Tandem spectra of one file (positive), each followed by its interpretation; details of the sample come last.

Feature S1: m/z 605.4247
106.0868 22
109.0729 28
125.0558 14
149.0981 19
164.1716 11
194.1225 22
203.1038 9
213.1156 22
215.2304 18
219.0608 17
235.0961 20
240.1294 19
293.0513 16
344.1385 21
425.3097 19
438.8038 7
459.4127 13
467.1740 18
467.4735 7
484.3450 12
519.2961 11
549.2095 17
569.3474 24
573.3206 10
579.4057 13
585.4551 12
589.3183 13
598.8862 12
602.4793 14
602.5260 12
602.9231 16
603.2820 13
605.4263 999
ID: Ion formula probably C30H62NaO10+. Another ion of the same compound would help confirm this. It comes off at 6.6 min.

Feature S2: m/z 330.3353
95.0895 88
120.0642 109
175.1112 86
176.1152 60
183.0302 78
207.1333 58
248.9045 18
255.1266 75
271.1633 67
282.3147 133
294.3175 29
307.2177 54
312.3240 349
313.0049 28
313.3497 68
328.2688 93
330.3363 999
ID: Ion formula probably C20H44NO2+. It comes off at 6.1 min.

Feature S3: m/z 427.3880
85.0404 28
118.0837 25
177.0908 20
179.0074 25
193.1585 35
201.0943 25
229.0817 15
264.1478 21
267.1955 27
309.2701 24
319.3618 27
323.7222 10
324.3265 999 C21H42NO+ loss of C4H9NO2
325.3293 191
326.3274 40
333.2957 42
334.7708 11
342.2903 17
350.3039 18
359.2610 15
365.2287 20
383.1737 12
385.1756 55
386.1920 17
387.1805 19
407.2829 20
409.2810 29
411.2274 20
425.3033 24
427.3888 463 C25H51N2O3+ precursor
ID: [M+H]+ of C25H50N2O3; a weak lead is carboxymethyl-dimethyl-[3-(octadecanoylamino)propyl]azanium, CCCCCCCCCCCCCCCCCC(=O)NCCC[N+](C)(C)CC(=O)[O-] or something close to it. It comes off at 6.4 min.
Chance of each structure for C25H50N2O3 [M+H]+: carboxymethyl-dimethyl-[3-(octadecanoylamino)propyl]azanium, CCCCCCCCCCCCCCCCCC(=O)NCCC[N+](C)(C)CC(=O)[O-] 58%; CC(C)CCCCCCCCCCCCCCC(=O)NCCC[N+](C)(C)CC(=O)[O-] 4%; something else 38%

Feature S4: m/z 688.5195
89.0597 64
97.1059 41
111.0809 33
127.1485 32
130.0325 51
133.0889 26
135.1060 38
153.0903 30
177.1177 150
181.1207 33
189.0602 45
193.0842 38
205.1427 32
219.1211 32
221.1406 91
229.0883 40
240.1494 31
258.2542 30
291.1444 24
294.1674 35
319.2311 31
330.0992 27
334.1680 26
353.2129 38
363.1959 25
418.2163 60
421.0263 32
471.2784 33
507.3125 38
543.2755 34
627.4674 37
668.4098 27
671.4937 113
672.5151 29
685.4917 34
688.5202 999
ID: Ion formula probably C34H74NO12+. It comes off at 6.5 min.

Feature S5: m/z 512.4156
89.0588 42 C4H9O2+
99.1166 84 C7H15+
107.0705 34 C4H11O3+
113.0565 23
113.1274 18
117.0901 76 C6H13O2+
133.0822 71
135.1003 30
169.1926 65
173.1526 25
177.1119 170 C8H17O4+
178.1098 39
199.0962 41 C10H15O4+
213.2146 35
221.1380 49 C10H21O5+
238.1771 30
239.1416 22
241.1420 29
249.0524 35
257.2494 83
267.2002 30
301.2775 65
309.1226 19
327.1992 58 C14H31O8+ loss of C12H27N
328.1797 27
366.2905 26
410.9891 27
443.1458 25
445.1064 25
469.3629 33
470.1606 22
495.3918 741 C26H55O8+ loss of NH3
496.3948 174
497.3898 56
506.1736 19
512.4146 999 C26H58NO8+ precursor
ID: [M+NH4]+ of C26H54O8; a weak lead is Dodecylheptaglycol, CCCCCCCCCCCCOCCOCCOCCOCCOCCOCCOCCO or something close to it. Class: Organooxygen compounds. It comes off at 6.6 min.
Chance of each structure for C26H54O8 [M+NH4]+: Dodecylheptaglycol, CCCCCCCCCCCCOCCOCCOCCOCCOCCOCCOCCO 65%; something else 35%

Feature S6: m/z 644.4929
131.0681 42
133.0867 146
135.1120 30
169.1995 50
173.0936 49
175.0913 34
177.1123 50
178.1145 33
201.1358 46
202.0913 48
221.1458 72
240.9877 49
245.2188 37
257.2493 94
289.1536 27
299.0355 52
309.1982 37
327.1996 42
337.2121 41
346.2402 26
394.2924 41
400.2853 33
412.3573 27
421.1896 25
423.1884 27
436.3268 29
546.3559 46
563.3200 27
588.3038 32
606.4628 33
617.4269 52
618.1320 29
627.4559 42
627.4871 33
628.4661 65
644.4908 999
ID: Ion formula probably C32H70NO11+. It comes off at 6.5 min.

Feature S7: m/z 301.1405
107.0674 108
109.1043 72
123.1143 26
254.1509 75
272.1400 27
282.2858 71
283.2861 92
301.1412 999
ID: Ion formula probably C16H22NaO4+. This scan alone may not settle the call. It comes off at 6.2 min.

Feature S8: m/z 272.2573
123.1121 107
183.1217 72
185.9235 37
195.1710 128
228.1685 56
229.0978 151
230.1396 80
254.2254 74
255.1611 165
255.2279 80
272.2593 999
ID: Ion formula probably C16H34NO2+. It comes off at 6.1 min.

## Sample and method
Organism or sample type: Homo sapiens
Mass spectrometer: maXis
Preparation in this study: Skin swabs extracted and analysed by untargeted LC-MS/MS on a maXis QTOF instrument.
Clinical group: healthy
Material: skin swab
Study: Skin psoriasis molecular cartography study - full data - Subject 1-22
